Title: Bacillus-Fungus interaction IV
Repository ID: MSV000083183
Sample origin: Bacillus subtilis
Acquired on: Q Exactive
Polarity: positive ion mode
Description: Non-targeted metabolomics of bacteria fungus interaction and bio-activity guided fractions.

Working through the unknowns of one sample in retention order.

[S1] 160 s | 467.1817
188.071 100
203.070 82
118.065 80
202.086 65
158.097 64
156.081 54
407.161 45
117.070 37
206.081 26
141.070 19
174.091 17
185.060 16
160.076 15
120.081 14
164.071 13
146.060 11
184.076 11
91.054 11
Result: Ion C25H27N2O7+, likely [M+H]+ of C25H26N2O7; structure open. Confidence 0.78.
Fragment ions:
91.054 C7H7+
117.070 C9H9+
118.065 C8H8N+
120.081 C8H10N+
141.070 C11H9+
146.060 C9H8NO+
156.081 C11H10N+
158.097 C11H12N+
160.076 C10H10NO+
164.071 C9H10NO2+
174.091 C11H12NO+
184.076 C12H10NO+
185.060 C12H9O2+
188.071 C11H10NO2+
202.086 C12H12NO2+
203.070 C12H11O3+
206.081 C11H12NO3+
407.161 C23H23N2O5+

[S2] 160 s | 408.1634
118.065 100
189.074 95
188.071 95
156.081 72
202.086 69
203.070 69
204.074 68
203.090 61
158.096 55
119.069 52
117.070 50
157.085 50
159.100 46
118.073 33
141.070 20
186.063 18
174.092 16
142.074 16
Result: Fragments with one fitting formula: 158.096 C11H12N+, 156.081 C11H10N+, 141.070 C11H9+, 118.065 C8H8N+, 117.070 C9H9+.

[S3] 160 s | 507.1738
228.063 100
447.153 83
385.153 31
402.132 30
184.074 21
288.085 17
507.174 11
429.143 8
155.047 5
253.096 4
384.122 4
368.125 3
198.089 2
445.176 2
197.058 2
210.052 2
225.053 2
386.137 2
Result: Ion C25H28N2NaO8+, likely [M+Na]+ of C25H28N2O8; structure open. Confidence 0.83.
Fragment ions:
155.047 C9H8NaO+
184.074 C10H11NNaO+
228.063 C11H11NNaO3+
253.096 C13H14N2NaO2+
288.085 C13H15NNaO5+
385.153 C22H22N2NaO3+
402.132 C22H21NNaO5+
447.153 C23H24N2NaO6+
507.174 C25H28N2NaO8+ (precursor)

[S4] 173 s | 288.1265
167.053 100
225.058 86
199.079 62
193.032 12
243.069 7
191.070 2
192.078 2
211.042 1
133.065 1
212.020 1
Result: Ion C13H22NO4S+, likely [M+NH4]+ of C13H18O4S; structure open. Likely class: Thiophenes. Confidence 0.76.
Fragment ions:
167.053 C9H11OS+
193.032 C10H9O2S+
199.079 C10H15O2S+
225.058 C11H13O3S+
243.069 C11H15O4S+

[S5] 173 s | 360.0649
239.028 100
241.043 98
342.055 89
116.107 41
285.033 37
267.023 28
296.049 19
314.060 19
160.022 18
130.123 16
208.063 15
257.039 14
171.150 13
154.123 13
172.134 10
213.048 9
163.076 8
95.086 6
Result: Tentatively Indolokine A8, O=C(O)CNC(=O)C1=NC(C(=O)O)=C(c2c[nH]c3ccccc23)SC1 (C16H13N3O5S, [M+H]+). Likely class: Carboxylic acids and derivatives. Confidence 0.52.
Candidates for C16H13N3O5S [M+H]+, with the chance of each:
Indolokine A8, O=C(O)CNC(=O)C1=NC(C(=O)O)=C(c2c[nH]c3ccccc23)SC1: 0.52
not listed: 0.48
Fragment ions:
160.022 C9H6NS+
163.076 C10H11O2+
208.063 C13H8N2O+•
213.048 C12H9N2S+
239.028 C13H7N2OS+
241.043 C13H9N2OS+
257.039 C13H9N2O2S+
285.033 C14H9N2O3S+
296.049 C15H10N3O2S+
314.060 C15H12N3O3S+
342.055 C16H12N3O4S+

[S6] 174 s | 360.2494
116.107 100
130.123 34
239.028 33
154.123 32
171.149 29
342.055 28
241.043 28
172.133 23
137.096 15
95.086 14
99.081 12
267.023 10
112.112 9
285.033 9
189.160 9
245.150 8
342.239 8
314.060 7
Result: Ion C17H34N3O5+, likely [M+H]+ of C17H33N3O5; structure open. Likely class: Carboxylic acids and derivatives. Confidence 0.85.
Fragment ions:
95.086 C7H11+
99.081 C6H11O+
112.112 C7H14N+
116.107 C6H14NO+
130.123 C7H16NO+
137.096 C9H13O+
154.123 C9H16NO+
171.149 C9H19N2O+
172.133 C9H18NO2+
189.160 C9H21N2O2+
245.150 C11H21N2O4+
342.239 C17H32N3O4+

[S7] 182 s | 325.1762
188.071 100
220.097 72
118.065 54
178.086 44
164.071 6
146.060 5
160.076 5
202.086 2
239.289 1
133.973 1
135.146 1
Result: Best ion formula, uncertain: C16H25N2O5+. Confidence 0.62.
Candidates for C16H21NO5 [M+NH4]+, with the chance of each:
CCCC(=O)OC(c1ccccc1)C(NC(C)=O)C(=O)OC (in silico): 0.10
not listed: 0.90
Fragment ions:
118.065 C8H8N+
146.060 C9H8NO+
160.076 C10H10NO+
164.071 C9H10NO2+
178.086 C10H12NO2+
220.097 C12H14NO3+

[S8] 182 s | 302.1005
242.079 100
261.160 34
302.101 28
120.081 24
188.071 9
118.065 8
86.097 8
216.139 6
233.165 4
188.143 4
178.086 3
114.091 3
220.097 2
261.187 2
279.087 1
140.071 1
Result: Ion C14H17NNaO5+, likely [M+Na]+ of C14H17NO5; structure open. Confidence 0.90.
Candidates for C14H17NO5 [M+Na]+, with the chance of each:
methyl (2R,3S)-2-acetamido-3-acetyloxy-3-phenylpropanoate, COC(=O)C(NC(C)=O)C(OC(C)=O)c1ccccc1: 0.41
methyl (2R,3S)-3-acetamido-2-acetyloxy-3-phenylpropanoate, COC(=O)C(OC(C)=O)C(NC(C)=O)c1ccccc1: 0.06
dimethyl (2R,3S)-2-acetamido-3-phenylbutanedioate, COC(=O)C(NC(C)=O)C(C(=O)OC)c1ccccc1: 0.03
methyl 3-(2-acetamidophenyl)-3-acetyloxypropanoate, COC(=O)CC(OC(C)=O)c1ccccc1NC(C)=O: 0.03
not listed: 0.47
Fragment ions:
86.097 C5H12N+
118.065 C8H8N+
120.081 C8H10N+
188.071 C11H10NO2+
242.079 C12H13NNaO3+
302.101 C14H17NNaO5+ (precursor)
